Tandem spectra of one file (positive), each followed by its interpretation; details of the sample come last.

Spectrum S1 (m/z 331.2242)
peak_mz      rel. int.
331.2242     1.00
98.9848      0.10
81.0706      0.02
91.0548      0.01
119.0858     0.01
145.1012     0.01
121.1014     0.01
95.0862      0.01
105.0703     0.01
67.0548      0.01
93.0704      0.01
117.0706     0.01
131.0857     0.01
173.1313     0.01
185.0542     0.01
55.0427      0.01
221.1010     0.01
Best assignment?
By mass alone: 131.0857 C10H11+, 121.1014 C9H13+, 119.0858 C9H11+, 117.0706 C9H9+, 105.0703 C8H9+, 95.0862 C7H11+, 93.0704 C7H9+, 91.0548 C7H7+, 81.0706 C6H9+, 67.0548 C5H7+. Candidate ion formulas, none certain: C19H32NaO3+ 0.45. CE 27.5.

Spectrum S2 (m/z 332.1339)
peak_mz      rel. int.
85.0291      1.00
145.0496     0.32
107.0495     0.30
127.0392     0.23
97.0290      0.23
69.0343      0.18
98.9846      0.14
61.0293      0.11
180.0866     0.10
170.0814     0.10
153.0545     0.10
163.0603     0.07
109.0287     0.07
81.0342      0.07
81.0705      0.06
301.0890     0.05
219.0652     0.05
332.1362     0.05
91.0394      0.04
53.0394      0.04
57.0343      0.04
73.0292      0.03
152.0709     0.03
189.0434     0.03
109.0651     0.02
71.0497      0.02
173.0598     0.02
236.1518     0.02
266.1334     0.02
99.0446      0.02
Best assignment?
[M+NH4]+ of C14H18O8; a weak lead is O=C(O)Cc1ccc(OC2OC(CO)C(O)C(O)C2O)cc1 or something close to it. Confidence 0.50. CE 27.5.
Peaks:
  332.1362: precursor
  219.0652: C12H11O4+
  180.0866: C6H14NO5+
  170.0814: C8H12NO3+
  163.0603: C6H11O5+
  153.0545: C8H9O3+
  145.0496: C6H9O4+
  127.0392: C6H7O3+
  109.0287: C6H5O2+
  107.0495: C7H7O+
  97.0290: C5H5O2+
  91.0394: C3H7O3+
  85.0291: C4H5O2+
  81.0705: C6H9+
  81.0342: C5H5O+
  69.0343: C4H5O+
  61.0293: C2H5O2+
  53.0394: C4H5+
Chance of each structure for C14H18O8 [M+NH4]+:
  O=C(O)Cc1ccc(OC2OC(CO)C(O)C(O)C2O)cc1 (25%)
  O=C(Cc1ccc(O)cc1)OC1OC(CO)C(O)C(O)C1O (in silico) (5%)
  2-Hydroxyphenylacetic acid O-b-glucoside, O=C(O)Cc1ccccc1OC1OC(CO)C(O)C(O)C1O (4%)
  Mandelic acid O-Glucopyranoside, O=C(O)C(OC1OC(CO)C(O)C(O)C1O)c1ccccc1 (4%)
  other (62%)

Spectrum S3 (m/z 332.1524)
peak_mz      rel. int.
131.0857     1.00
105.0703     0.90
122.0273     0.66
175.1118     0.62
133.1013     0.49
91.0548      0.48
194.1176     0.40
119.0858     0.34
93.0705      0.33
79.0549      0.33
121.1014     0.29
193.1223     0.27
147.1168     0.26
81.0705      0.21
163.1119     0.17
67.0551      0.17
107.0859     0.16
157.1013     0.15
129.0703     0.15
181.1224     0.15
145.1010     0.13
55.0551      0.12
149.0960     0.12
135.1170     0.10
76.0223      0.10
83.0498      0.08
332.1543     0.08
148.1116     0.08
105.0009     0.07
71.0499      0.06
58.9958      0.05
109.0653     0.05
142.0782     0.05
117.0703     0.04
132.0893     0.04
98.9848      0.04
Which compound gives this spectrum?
C15H26NO5S+; most likely C15H25NO5S as [M+H]+. No structure assigned. Confidence 0.75. CE 27.5.
Peaks:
  332.1543: precursor
  194.1176: C11H16NO2+
  193.1223: C12H17O2+
  181.1224: C11H17O2+
  175.1118: C12H15O+
  163.1119: C11H15O+
  157.1013: C12H13+
  149.0960: C10H13O+
  148.1116: C10H14N+
  147.1168: C11H15+
  145.1010: C11H13+
  135.1170: C10H15+
  133.1013: C10H13+
  131.0857: C10H11+
  129.0703: C10H9+
  122.0273: C3H8NO2S+
  121.1014: C9H13+
  119.0858: C9H11+
  117.0703: C9H9+
  109.0653: C7H9O+
  107.0859: C8H11+
  105.0703: C8H9+
  105.0009: C3H5O2S+
  93.0705: C7H9+
  91.0548: C7H7+
  83.0498: C5H7O+
  81.0705: C6H9+
  79.0549: C6H7+
  76.0223: C2H6NS+
  71.0499: C4H7O+
  67.0551: C5H7+
  58.9958: C2H3S+
  55.0551: C4H7+

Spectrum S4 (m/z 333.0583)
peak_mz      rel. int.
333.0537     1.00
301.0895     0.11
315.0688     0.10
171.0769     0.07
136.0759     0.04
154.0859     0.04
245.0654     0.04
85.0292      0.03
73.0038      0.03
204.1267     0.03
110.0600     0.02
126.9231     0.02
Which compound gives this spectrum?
By mass alone: 171.0769 C7H11N2O3+, 110.0600 C6H8NO+. CE 27.5.

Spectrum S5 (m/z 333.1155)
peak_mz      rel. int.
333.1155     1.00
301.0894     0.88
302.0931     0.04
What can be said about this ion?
Ion formula probably C12H22NaO9+. Confidence 0.51. CE 27.5.
Peaks:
  333.1155: precursor
  301.0894: C11H18NaO8+ (loss of CH4O)
Chance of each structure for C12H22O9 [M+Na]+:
  COC1OCC(O)C(O)C1OC1OC(C)C(O)C(O)C1O (28%)
  other (72%)

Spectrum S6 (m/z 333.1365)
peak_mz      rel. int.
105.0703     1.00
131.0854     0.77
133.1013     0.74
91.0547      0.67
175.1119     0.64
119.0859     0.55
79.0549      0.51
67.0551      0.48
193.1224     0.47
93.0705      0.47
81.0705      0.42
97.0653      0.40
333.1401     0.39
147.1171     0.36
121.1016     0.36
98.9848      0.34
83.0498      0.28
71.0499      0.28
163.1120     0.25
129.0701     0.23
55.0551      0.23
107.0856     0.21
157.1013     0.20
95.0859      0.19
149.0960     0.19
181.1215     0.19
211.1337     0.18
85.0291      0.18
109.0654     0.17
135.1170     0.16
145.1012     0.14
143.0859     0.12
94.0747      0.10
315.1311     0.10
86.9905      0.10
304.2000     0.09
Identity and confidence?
Candidate ion formulas, none certain: C15H25O6S+ 0.64; C18H22ClN2O2+ 0.22; C17H22N2O3P+ 0.14. The first would be C15H24O6S as [M+H]+. If C15H25O6S+: peaks explained: 211.1337 C12H19O3+, 193.1224 C12H17O2+, 175.1119 C12H15O+, 163.1120 C11H15O+, 157.1013 C12H13+, 149.0960 C10H13O+, 147.1171 C11H15+, 145.1012 C11H13+, 143.0859 C11H11+, 135.1170 C10H15+, 133.1013 C10H13+, 131.0854 C10H11+, 129.0701 C10H9+, 121.1016 C9H13+, 119.0859 C9H11+, 109.0654 C7H9O+, 107.0856 C8H11+, 105.0703 C8H9+, 97.0653 C6H9O+, 95.0859 C7H11+, 93.0705 C7H9+, 91.0547 C7H7+, 86.9905 C3H3OS+, 85.0291 C4H5O2+, 83.0498 C5H7O+, 81.0705 C6H9+, 79.0549 C6H7+, 71.0499 C4H7O+, 67.0551 C5H7+, 55.0551 C4H7+. CE 27.5.

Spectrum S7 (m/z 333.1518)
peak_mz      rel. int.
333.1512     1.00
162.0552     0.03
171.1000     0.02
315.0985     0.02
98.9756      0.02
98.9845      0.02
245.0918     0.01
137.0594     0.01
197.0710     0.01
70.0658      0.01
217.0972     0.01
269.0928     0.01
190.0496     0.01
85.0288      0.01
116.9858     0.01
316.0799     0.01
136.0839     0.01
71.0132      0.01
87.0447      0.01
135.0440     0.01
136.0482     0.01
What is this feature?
Precursor loses C6H10O5 to 171.1000. By mass alone: 87.0447 C4H7O2+, 85.0288 C4H5O2+, 71.0132 C3H3O2+, 70.0658 C4H8N+. Possible markers: 70.0658 (proline immonium). CE 27.5.

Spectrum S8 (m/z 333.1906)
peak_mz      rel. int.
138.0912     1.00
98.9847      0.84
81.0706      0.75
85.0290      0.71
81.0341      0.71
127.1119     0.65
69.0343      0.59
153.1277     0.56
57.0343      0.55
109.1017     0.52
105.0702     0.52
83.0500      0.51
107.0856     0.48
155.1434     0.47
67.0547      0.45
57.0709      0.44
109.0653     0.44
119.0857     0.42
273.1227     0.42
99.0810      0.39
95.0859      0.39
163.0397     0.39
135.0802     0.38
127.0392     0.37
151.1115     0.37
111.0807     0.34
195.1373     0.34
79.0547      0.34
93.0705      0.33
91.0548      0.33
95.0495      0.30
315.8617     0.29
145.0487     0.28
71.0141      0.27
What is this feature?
C16H29O7+; most likely C16H28O7 as [M+H]+. No structure assigned. Confidence 0.84. CE 27.5.
Peaks:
  163.0397: C9H7O3+
  155.1434: C10H19O+
  153.1277: C10H17O+
  151.1115: C10H15O+
  135.0802: C9H11O+
  127.1119: C8H15O+
  127.0392: C6H7O3+
  119.0857: C9H11+
  111.0807: C7H11O+
  109.1017: C8H13+
  109.0653: C7H9O+
  107.0856: C8H11+
  105.0702: C8H9+
  99.0810: C6H11O+
  95.0859: C7H11+
  95.0495: C6H7O+
  93.0705: C7H9+
  91.0548: C7H7+
  85.0290: C4H5O2+
  83.0500: C5H7O+
  81.0706: C6H9+
  81.0341: C5H5O+
  79.0547: C6H7+
  69.0343: C4H5O+
  67.0547: C5H7+
  57.0709: C4H9+
  57.0343: C3H5O+

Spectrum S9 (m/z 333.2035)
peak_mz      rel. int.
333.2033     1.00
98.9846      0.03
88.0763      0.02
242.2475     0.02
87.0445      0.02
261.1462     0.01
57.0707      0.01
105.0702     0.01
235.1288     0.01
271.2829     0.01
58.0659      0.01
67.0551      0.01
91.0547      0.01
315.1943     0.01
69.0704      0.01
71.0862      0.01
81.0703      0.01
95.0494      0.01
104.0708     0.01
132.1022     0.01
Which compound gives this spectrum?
Precursor loses H2O to 315.1943. By mass alone: 132.1022 C6H14NO2+, 105.0702 C8H9+, 104.0708 C4H10NO2+, 95.0494 C6H7O+, 91.0547 C7H7+, 88.0763 C4H10NO+, 87.0445 C4H7O2+, 81.0703 C6H9+, 71.0862 C5H11+, 69.0704 C5H9+. Possible markers: 91.0547 (benzyl or tropylium). CE 27.5.

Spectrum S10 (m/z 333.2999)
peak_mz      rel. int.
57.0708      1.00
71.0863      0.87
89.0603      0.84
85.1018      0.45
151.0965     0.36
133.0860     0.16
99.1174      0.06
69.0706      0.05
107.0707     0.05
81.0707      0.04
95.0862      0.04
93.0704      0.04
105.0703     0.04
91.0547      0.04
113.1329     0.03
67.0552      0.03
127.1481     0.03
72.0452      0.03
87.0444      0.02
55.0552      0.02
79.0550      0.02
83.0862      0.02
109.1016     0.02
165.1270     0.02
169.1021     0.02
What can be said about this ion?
[M+H]+ of C19H40O4; a weak lead is 2-[2-(2-tridecoxyethoxy)ethoxy]ethanol, CCCCCCCCCCCCCOCCOCCOCCO or something close to it. Confidence 0.63. CE 27.5.
Peaks:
  151.0965: C6H15O4+
  107.0707: C4H11O3+
  99.1174: C7H15+
  95.0862: C7H11+
  85.1018: C6H13+
  81.0707: C6H9+
  71.0863: C5H11+
  69.0706: C5H9+
  57.0708: C4H9+
Chance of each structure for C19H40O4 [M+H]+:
  2-[2-(2-tridecoxyethoxy)ethoxy]ethanol, CCCCCCCCCCCCCOCCOCCOCCO (63%)
  2-[2-[2-(11-methyldodecoxy)ethoxy]ethoxy]ethanol, CC(C)CCCCCCCCCCOCCOCCOCCO (4%)
  other (33%)

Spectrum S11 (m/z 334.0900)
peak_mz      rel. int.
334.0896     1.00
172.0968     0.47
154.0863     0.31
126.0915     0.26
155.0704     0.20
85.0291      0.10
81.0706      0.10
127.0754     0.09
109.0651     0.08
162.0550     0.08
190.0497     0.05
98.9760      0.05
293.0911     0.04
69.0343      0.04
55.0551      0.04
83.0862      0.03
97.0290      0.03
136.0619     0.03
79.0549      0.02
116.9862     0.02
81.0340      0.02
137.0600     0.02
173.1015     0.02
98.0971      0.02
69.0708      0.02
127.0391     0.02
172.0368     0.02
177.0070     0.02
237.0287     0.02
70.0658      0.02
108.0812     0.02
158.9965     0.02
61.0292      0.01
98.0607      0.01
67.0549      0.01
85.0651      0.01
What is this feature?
By mass alone: 155.0704 C8H11O3+, 154.0863 C8H12NO2+, 136.0619 C5H6N5+, 127.0754 C7H11O2+, 126.0915 C7H12NO+, 109.0651 C7H9O+, 97.0290 C5H5O2+, 85.0291 C4H5O2+, 83.0862 C6H11+, 81.0706 C6H9+. Candidate ion formulas, none certain: C14H17NNaO7+ 0.30; C11H21KNO8+ 0.19. CE 27.5.

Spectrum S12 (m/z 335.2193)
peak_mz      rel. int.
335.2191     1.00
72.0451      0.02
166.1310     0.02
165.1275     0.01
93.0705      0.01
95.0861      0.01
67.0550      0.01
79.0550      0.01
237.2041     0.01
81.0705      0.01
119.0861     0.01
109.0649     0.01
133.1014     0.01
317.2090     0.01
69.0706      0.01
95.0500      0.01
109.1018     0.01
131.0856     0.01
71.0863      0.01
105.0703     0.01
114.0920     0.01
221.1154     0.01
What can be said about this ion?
Ion formula probably C18H32NaO4+. This spectrum alone may not be enough to confirm it. Confidence 0.66. CE 27.5.
Peaks:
  335.2191: precursor
  317.2090: C18H30NaO3+ (loss of H2O)
  221.1154: C11H18NaO3+
  165.1275: C11H17O+
  133.1014: C10H13+
  131.0856: C10H11+
  119.0861: C9H11+
  109.1018: C8H13+
  109.0649: C7H9O+
  105.0703: C8H9+
  95.0861: C7H11+
  95.0500: C6H7O+
  93.0705: C7H9+
  81.0705: C6H9+
  79.0550: C6H7+
  71.0863: C5H11+
  69.0706: C5H9+
  67.0550: C5H7+

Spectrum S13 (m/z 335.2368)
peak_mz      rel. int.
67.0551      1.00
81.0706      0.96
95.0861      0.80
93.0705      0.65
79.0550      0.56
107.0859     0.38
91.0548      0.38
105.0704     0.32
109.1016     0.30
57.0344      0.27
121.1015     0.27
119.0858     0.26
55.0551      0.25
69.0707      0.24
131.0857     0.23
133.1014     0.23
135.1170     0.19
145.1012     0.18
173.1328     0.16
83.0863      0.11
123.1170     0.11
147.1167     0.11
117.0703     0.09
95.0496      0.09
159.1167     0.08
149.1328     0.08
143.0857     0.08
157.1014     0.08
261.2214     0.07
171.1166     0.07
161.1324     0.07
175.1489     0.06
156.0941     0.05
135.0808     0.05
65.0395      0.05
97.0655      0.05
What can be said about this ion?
By mass alone: 173.1328 C13H17+, 161.1324 C12H17+, 159.1167 C12H15+, 157.1014 C12H13+, 149.1328 C11H17+, 147.1167 C11H15+, 145.1012 C11H13+, 143.0857 C11H11+, 135.1170 C10H15+, 133.1014 C10H13+, 131.0857 C10H11+, 123.1170 C9H15+, 121.1015 C9H13+, 119.0858 C9H11+, 117.0703 C9H9+, 109.1016 C8H13+, 107.0859 C8H11+, 105.0704 C8H9+, 95.0861 C7H11+, 95.0496 C6H7O+, 93.0705 C7H9+, 91.0548 C7H7+, 83.0863 C6H11+, 81.0706 C6H9+, 79.0550 C6H7+. Possible markers: 91.0548 (benzyl or tropylium). CE 27.5.

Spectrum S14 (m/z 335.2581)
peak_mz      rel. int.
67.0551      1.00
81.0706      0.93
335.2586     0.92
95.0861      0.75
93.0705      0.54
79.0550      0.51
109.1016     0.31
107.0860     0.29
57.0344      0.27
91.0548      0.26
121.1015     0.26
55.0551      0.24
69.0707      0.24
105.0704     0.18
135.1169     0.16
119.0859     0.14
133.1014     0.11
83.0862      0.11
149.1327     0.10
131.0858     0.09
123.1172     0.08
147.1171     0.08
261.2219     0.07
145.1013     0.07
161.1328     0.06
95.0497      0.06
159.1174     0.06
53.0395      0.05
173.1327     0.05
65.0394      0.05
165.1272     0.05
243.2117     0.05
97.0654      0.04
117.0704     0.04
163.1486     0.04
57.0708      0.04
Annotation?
A weak lead: MG 18:3, C21H36O4, [M+H-H2O]+. Confidence 0.60. CE 27.5.
Peaks:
  335.2586: precursor
  261.2219: C18H29O+ (loss of C3H6O2)
  243.2117: C18H27+ (loss of C3H8O3)
  173.1327: C13H17+
  165.1272: C11H17O+
  161.1328: C12H17+
  159.1174: C12H15+
  149.1327: C11H17+
  147.1171: C11H15+
  145.1013: C11H13+
  135.1169: C10H15+
  133.1014: C10H13+
  131.0858: C10H11+
  123.1172: C9H15+
  121.1015: C9H13+
  119.0859: C9H11+
  117.0704: C9H9+
  109.1016: C8H13+
  107.0860: C8H11+
  105.0704: C8H9+
  97.0654: C6H9O+
  95.0861: C7H11+
  95.0497: C6H7O+
  93.0705: C7H9+
  91.0548: C7H7+
  83.0862: C6H11+
  81.0706: C6H9+
  79.0550: C6H7+
  69.0707: C5H9+
  67.0551: C5H7+
  65.0394: C5H5+
  57.0344: C3H5O+
  55.0551: C4H7+
  53.0395: C4H5+

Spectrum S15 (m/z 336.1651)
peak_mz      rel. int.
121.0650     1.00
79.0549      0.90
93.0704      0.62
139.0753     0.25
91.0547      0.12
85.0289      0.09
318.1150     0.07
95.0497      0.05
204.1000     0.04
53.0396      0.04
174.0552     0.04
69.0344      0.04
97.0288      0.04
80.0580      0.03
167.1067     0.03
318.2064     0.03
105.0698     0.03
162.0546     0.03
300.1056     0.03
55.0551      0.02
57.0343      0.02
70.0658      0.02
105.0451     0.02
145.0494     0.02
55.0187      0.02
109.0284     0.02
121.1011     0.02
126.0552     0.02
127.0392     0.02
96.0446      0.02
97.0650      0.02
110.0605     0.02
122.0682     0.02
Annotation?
C14H26NO8+; most likely C14H22O8 as [M+NH4]+. No structure assigned. Confidence 0.82. CE 27.5.
Peaks:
  139.0753: C8H11O2+
  121.0650: C8H9O+
  95.0497: C6H7O+
  93.0704: C7H9+
  91.0547: C7H7+
  85.0289: C4H5O2+
  79.0549: C6H7+

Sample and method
Organism listed for the study: Lygodium japonicum
MS platform: Q Exactive
Title: Reference metabolome of Lygodium japonicum, several tissues, redundant spectra removed
